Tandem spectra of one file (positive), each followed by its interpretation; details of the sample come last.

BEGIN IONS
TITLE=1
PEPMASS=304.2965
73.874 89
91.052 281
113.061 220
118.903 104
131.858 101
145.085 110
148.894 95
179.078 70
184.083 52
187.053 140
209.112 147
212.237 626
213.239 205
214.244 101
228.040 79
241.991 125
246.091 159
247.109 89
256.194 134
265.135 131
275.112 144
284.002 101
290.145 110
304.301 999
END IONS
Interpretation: Ion formula probably C21H38N+. Some main peaks are unassigned, so the spectrum may be mixed. Retention time: 6.3 min.

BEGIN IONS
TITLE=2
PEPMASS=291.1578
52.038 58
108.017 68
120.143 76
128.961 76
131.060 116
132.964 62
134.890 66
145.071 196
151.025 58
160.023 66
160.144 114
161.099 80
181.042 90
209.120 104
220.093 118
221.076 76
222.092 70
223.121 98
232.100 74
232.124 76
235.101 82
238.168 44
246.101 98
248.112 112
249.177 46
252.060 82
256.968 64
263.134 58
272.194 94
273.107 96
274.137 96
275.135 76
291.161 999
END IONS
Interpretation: Mass differences fit C2H7N to 246.101. By mass alone: 160.144 C7H18N3O+. Retention time: 7.4 min.

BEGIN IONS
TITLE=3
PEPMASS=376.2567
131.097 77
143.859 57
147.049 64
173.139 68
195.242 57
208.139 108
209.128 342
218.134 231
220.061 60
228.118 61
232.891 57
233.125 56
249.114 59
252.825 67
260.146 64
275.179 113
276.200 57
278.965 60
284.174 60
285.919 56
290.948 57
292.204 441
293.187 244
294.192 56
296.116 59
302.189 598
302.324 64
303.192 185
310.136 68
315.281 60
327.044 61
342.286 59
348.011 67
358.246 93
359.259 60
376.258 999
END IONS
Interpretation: Likely formula C21H33N3O3 ([M+H]+, ion C21H34N3O3+). Retention time: 6.1 min.

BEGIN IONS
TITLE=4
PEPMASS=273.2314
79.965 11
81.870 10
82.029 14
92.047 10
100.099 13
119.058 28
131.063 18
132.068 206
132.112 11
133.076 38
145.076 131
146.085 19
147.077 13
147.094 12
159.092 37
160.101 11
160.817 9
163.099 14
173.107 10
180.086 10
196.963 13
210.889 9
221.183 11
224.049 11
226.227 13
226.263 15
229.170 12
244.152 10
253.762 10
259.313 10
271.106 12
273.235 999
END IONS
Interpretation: [M+H]+ of C18H28N2; a weak lead is 2-undecyl-1H-benzimidazole, CCCCCCCCCCCc1nc2ccccc2[nH]1 or something close to it. (p = 0.51). Retention time: 5.8 min.
Possible structures for C18H28N2 [M+H]+ (probability): 2-undecyl-1H-benzimidazole, CCCCCCCCCCCc1nc2ccccc2[nH]1 (0.51); not listed (0.49)
Peak assignments: m/z 273.235 C18H29N2+ precursor; m/z 229.170 C15H21N2+ loss of C3H8; m/z 173.107 C11H13N2+ loss of C7H16; m/z 159.092 C10H11N2+ loss of C8H18; m/z 145.076 C9H9N2+ loss of C9H20; m/z 133.076 C8H9N2+ loss of C10H20

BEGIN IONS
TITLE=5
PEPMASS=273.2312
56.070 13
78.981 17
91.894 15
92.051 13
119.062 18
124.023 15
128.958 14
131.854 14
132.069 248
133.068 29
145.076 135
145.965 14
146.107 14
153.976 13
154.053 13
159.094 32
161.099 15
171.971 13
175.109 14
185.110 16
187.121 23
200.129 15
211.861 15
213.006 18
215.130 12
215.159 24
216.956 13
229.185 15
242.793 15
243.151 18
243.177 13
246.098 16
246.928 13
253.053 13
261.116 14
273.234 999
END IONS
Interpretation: Ion formula probably C18H29N2+. A better scan would help confirm this. (p = 0.72). Retention time: 5.8 min.
Possible structures for C18H28N2 [M+H]+ (probability): 2-undecyl-1H-benzimidazole, CCCCCCCCCCCc1nc2ccccc2[nH]1 (0.32); not listed (0.68)
Peak assignments: m/z 273.234 C18H29N2+ precursor; m/z 145.076 C9H9N2+ loss of C9H20; m/z 119.062 C7H7N2+ loss of C11H22; m/z 92.051 C6H6N+ loss of C12H23N

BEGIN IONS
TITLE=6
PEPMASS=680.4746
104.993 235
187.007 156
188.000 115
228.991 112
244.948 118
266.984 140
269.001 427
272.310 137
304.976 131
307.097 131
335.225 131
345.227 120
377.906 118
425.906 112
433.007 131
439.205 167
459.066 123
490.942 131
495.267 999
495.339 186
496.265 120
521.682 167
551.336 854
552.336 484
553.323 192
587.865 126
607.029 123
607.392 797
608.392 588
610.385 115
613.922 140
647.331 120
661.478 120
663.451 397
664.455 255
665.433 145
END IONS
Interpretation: Ion formula probably C42H67NO4P+. A better scan would help confirm this. (p = 0.84). Retention time: 7.9 min.
Peak assignments: m/z 664.455 C41H63NO4P+ loss of CH4; m/z 663.451 C42H64O4P+ loss of NH3; m/z 608.392 C37H55NO4P+ loss of C5H12; m/z 607.392 C38H56O4P+ loss of C4H11N; m/z 496.265 C29H39NO4P+ loss of C13H28; m/z 495.267 C30H40O4P+ loss of C12H27N; m/z 439.205 C26H32O4P+

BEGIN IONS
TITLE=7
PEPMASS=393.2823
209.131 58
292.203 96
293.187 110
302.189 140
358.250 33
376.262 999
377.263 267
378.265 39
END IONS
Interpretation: [M+NH4]+ of C21H33N3O3; best candidate, uncertain: CC(C)(C)C(=O)Nc1cc(NC(=O)C(C)(C)C)cc(NC(=O)C(C)(C)C)c1. Class: Benzene and substituted derivatives. (p = 0.67). Retention time: 6.1 min.
Possible structures for C21H33N3O3 [M+NH4]+ (probability): CC(C)(C)C(=O)Nc1cc(NC(=O)C(C)(C)C)cc(NC(=O)C(C)(C)C)c1 (0.67); N-[3,5-bis(2-methylbutanoylamino)phenyl]-2-methylbutanamide, CCC(C)C(=O)Nc1cc(NC(=O)C(C)CC)cc(NC(=O)C(C)CC)c1 (0.05); not listed (0.28)
Peak assignments: m/z 376.262 C21H34N3O3+ loss of NH3; m/z 293.187 C16H25N2O3+ loss of C5H12N2; m/z 292.203 C16H26N3O2+ loss of C5H11NO

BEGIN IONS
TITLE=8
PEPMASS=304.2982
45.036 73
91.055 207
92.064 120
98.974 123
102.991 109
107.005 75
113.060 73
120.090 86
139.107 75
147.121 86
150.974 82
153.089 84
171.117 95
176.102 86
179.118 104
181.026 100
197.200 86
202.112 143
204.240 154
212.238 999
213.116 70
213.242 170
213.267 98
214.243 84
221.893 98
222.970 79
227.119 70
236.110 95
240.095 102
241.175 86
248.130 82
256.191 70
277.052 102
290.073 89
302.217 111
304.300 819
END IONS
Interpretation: [M]+ of C21H38N; a weak lead is Benzododecinium, CCCCCCCCCCCC[N+](C)(C)Cc1ccccc1 or something close to it. Class: Benzene and substituted derivatives. (p = 0.65). Retention time: 6.3 min.
Possible structures (probability): Benzododecinium, CCCCCCCCCCCC[N+](C)(C)Cc1ccccc1 as [M]+ (0.32); N-benzyltetradecan-1-amine, CCCCCCCCCCCCCCNCc1ccccc1 as [M+H]+ (0.03); not listed (0.65)
Peak assignments: m/z 304.300 C21H38N+ precursor; m/z 212.238 C14H30N+ loss of C7H8; m/z 91.055 C7H7+

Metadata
MS platform: impact
Study design: Marine sea surface water and sea spray aerosol samples were collected over a period of weeks in a mesocosm-type study (CAICE). Surface water was extracted on C18 or carbon (CARB) solid-phase filters and compared with aerosol samples by LC-MS.
Extract: carbon solid-phase filter
Method: injection 20 uL
Material: sea surface water
Project: CAICE CARB C18 Aerosol Headspace Samples Maxis Impact LCMS Runs
Repository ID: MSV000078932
